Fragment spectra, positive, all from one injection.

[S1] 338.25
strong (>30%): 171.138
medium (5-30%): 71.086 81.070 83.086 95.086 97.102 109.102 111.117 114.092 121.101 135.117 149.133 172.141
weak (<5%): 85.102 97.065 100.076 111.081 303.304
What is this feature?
Small ions: 149.133 C11H17+, 135.117 C10H15+, 121.101 C9H13+, 114.092 C6H12NO+, 111.117 C8H15+, 109.102 C8H13+, 97.102 C7H13+, 95.086 C7H11+, 83.086 C6H11+, 81.070 C6H9+, 71.086 C5H11+. RT = 22.4 min

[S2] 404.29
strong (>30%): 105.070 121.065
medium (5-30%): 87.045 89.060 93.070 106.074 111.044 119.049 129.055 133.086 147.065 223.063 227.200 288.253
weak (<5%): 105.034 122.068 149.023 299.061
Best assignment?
Small ions: 111.044 C6H7O2+, 105.070 C8H9+, 93.070 C7H9+, 89.060 C4H9O2+, 87.045 C4H7O2+. Often a marker: 89.060 (polyethylene glycol unit); isomers are possible. RT = 22.5 min

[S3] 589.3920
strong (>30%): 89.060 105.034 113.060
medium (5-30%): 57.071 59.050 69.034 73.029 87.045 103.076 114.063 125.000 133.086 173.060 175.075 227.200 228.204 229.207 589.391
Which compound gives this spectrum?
Small ions: 113.060 C6H9O2+, 103.076 C5H11O2+, 89.060 C4H9O2+, 87.045 C4H7O2+, 73.029 C3H5O2+, 69.034 C4H5O+, 59.050 C3H7O+, 57.071 C4H9+. Often a marker: 89.060 (polyethylene glycol unit); isomers are possible. RT = 22.4 min

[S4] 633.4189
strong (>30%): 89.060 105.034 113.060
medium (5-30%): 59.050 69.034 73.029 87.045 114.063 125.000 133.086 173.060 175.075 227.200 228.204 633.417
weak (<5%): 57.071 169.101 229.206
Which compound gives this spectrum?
Small ions: 113.060 C6H9O2+, 89.060 C4H9O2+, 87.045 C4H7O2+, 73.029 C3H5O2+, 69.034 C4H5O+, 59.050 C3H7O+. Often a marker: 89.060 (polyethylene glycol unit); isomers are possible. RT = 22.4 min

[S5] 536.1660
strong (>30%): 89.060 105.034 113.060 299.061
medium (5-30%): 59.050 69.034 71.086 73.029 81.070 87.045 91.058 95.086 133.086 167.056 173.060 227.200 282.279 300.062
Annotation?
Small ions: 113.060 C6H9O2+, 95.086 C7H11+, 89.060 C4H9O2+, 87.045 C4H7O2+, 81.070 C6H9+, 73.029 C3H5O2+, 71.086 C5H11+, 69.034 C4H5O+, 59.050 C3H7O+. Often a marker: 89.060 (polyethylene glycol unit); isomers are possible. RT = 22.4 min

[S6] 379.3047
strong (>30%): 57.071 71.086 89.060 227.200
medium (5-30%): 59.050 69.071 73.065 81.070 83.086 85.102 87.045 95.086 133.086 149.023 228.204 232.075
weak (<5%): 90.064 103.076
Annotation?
Small ions: 95.086 C7H11+, 89.060 C4H9O2+, 87.045 C4H7O2+, 85.102 C6H13+, 83.086 C6H11+, 81.070 C6H9+, 73.065 C4H9O+, 71.086 C5H11+, 69.071 C5H9+, 59.050 C3H7O+, 57.071 C4H9+. Often a marker: 89.060 (polyethylene glycol unit); isomers are possible. RT = 22.5 min

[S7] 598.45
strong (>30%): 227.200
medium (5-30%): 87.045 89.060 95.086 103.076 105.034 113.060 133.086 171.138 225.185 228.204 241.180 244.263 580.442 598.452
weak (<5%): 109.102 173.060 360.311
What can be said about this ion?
Small ions: 113.060 C6H9O2+, 103.076 C5H11O2+, 95.086 C7H11+, 89.060 C4H9O2+, 87.045 C4H7O2+. Often a marker: 89.060 (polyethylene glycol unit); isomers are possible. RT = 22.5 min

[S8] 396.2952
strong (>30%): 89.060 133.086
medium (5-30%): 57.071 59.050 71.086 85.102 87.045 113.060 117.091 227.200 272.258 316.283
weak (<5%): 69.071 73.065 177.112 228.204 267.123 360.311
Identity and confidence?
Small ions: 113.060 C6H9O2+, 89.060 C4H9O2+, 87.045 C4H7O2+, 85.102 C6H13+, 71.086 C5H11+, 59.050 C3H7O+, 57.071 C4H9+. Often a marker: 89.060 (polyethylene glycol unit); isomers are possible. RT = 22.4 min

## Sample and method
Sample origin: Theonella swinhoei
Mass spectrometer: Q Exactive
Preparation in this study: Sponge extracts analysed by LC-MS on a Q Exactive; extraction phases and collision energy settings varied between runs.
Title: Theonella swinhoei (white chemotype)
